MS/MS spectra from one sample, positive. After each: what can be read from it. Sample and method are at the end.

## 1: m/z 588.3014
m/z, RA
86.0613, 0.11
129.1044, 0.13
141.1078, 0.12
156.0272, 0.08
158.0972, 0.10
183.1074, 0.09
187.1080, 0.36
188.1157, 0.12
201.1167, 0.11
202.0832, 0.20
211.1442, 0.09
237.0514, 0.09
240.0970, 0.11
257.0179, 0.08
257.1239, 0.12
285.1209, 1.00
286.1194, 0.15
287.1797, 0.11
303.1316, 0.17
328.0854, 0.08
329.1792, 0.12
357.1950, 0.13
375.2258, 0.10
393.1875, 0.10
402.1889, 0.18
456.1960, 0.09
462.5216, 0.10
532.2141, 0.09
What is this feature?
Likely formula C24H41N7O10 ([M+H]+, ion C24H42N7O10+). This scan alone may not settle the call. It comes off at 124 s.
Peak assignments: 158.0972: C11H12N+; 187.1080: C8H15N2O3+; 211.1442: C11H19N2O2+; 240.0970: C10H14N3O4+; 286.1194: C15H16N3O3+; 456.1960: C20H30N3O9+ (loss of C4H12N4O)

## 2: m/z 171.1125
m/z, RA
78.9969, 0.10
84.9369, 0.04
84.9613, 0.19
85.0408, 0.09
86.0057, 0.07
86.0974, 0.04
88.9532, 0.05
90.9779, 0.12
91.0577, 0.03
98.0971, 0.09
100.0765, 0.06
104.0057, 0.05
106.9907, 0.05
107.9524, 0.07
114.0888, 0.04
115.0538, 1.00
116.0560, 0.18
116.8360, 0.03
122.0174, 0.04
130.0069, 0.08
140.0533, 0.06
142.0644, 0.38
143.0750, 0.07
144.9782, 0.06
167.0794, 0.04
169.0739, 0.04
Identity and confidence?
Best ion formula, uncertain: C8H15N2O2+. Some main peaks are unassigned, so the spectrum may be mixed. It comes off at 125 s.

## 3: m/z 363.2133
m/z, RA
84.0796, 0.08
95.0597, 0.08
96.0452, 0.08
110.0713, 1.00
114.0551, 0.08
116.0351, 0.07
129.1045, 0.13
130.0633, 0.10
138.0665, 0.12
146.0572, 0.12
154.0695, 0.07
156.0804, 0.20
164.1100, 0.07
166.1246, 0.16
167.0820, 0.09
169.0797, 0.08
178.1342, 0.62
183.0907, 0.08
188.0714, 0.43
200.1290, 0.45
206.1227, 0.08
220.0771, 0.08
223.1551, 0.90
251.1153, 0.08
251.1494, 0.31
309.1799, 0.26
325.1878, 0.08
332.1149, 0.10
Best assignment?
Best ion formula, uncertain: C16H31N2O7+. This scan alone may not settle the call. It comes off at 126 s.
Peak assignments: 95.0597: C5H7N2+; 96.0452: C5H6NO+; 114.0551: C5H8NO2+; 116.0351: C4H6NO3+; 156.0804: C11H10N+; 167.0820: C8H11N2O2+ (loss of C8H20O5); 178.1342: C12H18O+•; 183.0907: C12H11N2+ (loss of C4H20O7); 188.0714: C11H10NO2+ (loss of C5H21NO5); 200.1290: C10H18NO3+ (loss of C6H13NO4); 223.1551: C10H23O5+ (loss of C6H8N2O2); 251.1494: C11H23O6+ (loss of C5H8N2O); 309.1799: C16H25N2O4+ (loss of 3 H2O)

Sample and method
Organism or sample type: Prevotella oris
Instrument: maXis
Time: 72 h anaerobic incubation
Medium: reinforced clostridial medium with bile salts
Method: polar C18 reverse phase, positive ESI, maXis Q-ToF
Extract: methanol
Material: bacterial culture
Strain: Prevotella oris F0302
Data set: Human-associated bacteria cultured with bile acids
